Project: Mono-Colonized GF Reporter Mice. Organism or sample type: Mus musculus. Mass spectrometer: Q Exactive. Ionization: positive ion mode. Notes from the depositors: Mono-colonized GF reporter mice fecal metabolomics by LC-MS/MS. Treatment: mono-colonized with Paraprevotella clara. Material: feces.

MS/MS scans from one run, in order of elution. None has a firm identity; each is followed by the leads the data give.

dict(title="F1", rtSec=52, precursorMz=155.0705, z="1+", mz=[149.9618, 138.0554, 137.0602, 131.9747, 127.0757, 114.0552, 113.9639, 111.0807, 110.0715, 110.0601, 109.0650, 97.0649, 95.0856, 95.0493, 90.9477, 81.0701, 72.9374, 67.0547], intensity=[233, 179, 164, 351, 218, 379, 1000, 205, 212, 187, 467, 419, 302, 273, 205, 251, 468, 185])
C8H11O3+; most likely C8H10O3 as [M+H]+. No structure assigned.

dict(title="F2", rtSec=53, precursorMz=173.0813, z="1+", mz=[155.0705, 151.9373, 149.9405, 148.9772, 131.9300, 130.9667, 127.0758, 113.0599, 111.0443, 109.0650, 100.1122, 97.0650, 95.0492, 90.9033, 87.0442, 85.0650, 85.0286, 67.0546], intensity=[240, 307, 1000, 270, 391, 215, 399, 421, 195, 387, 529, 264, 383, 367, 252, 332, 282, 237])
C8H13O4+; most likely C8H12O4 as [M+H]+. No structure assigned.

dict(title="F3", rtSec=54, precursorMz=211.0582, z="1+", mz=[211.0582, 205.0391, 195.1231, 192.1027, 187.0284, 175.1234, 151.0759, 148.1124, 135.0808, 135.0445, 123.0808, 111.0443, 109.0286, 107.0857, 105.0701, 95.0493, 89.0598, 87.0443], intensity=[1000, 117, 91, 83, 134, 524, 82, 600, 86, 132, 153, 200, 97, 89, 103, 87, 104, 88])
By mass alone: 111.0443 C6H7O2+, 95.0493 C6H7O+, 89.0598 C4H9O2+, 87.0443 C4H7O2+. Formula: undetermined. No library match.

dict(title="F4", rtSec=54, precursorMz=307.1403, z="1+", mz=[307.1405, 289.1295, 265.1303, 247.1195, 220.1086, 204.1137, 202.0981, 192.0773, 150.0666, 123.0809, 116.0710, 111.0443, 109.0653, 86.0966, 84.0812, 74.0968, 72.0811, 70.0655], intensity=[1000, 78, 190, 79, 125, 107, 680, 67, 123, 84, 97, 82, 76, 73, 64, 65, 100, 130], ann=["C14H19N4O4+ (precursor)", "C14H17N4O3+ (H2O lost)", "C12H17N4O3+ (C2H2O lost)", "C12H15N4O2+ (C2H4O2 lost)", "C11H14N3O2+ (C3H5NO2 lost)", "C11H14N3O+ (C3H5NO3 lost)", "C11H12N3O+ (C3H7NO3 lost)", "C9H10N3O2+ (C5H9NO2 lost)", "C7H8N3O+ (C7H11NO3 lost)", "", "C5H10NO2+ (C9H9N3O2 lost)", "C6H7O2+ (C8H12N4O2 lost)", "C7H9O+ (C7H10N4O3 lost)", "C5H12N+", "C5H10N+", "C4H12N+", "C4H10N+", "C4H8N+"])
Tentative composition C14H19N4O4+. This scan alone may not settle the call. Confidence 0.82.

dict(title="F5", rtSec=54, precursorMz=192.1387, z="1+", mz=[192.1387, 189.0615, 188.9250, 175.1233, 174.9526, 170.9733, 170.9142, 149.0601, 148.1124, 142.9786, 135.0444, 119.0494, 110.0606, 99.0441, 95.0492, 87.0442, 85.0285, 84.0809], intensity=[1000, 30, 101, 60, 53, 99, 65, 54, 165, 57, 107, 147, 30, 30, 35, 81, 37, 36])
C12H18NO+; most likely C12H17NO as [M+H]+. No structure assigned.

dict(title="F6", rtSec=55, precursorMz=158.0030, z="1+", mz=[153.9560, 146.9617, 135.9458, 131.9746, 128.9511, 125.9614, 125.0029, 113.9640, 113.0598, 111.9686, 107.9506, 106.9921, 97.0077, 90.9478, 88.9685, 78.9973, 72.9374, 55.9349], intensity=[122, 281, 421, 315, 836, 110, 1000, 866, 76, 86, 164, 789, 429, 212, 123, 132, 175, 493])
Likely inorganic or metal-containing ion. Confidence 0.80.

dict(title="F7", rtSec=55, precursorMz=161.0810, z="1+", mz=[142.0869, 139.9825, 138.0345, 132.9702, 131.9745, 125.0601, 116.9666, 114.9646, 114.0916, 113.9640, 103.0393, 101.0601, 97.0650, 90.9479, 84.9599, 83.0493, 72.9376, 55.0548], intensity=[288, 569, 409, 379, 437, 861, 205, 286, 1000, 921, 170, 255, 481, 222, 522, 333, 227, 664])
C7H13O4+; most likely C7H12O4 as [M+H]+. No structure assigned. Some main peaks are unassigned, so the spectrum may be mixed.

dict(title="F8", rtSec=56, precursorMz=222.0872, z="1+", mz=[222.0875, 204.0773, 200.9731, 177.9567, 177.1024, 174.9936, 166.0865, 164.9302, 156.9828, 155.9748, 137.9648, 135.0636, 134.0604, 125.0212, 121.0652, 120.0811, 119.0495, 73.0286], intensity=[1000, 462, 118, 119, 211, 58, 559, 61, 54, 142, 69, 82, 864, 85, 54, 844, 54, 90], ann=["C10H12N3O3+ (precursor)", "C10H10N3O2+ (H2O lost)", "", "", "", "", "C9H12NO2+ (CN2O lost)", "", "", "", "", "", "C8H8NO+ (C2H4N2O2 lost)", "", "C8H9O+ (C2H3N3O2 lost)", "C8H10N+ (C2H2N2O3 lost)", "C8H7O+ (C2H5N3O2 lost)", "C3H5O2+ (C7H7N3O lost)"])
Tentative composition C10H12N3O3+. Confidence 0.57.
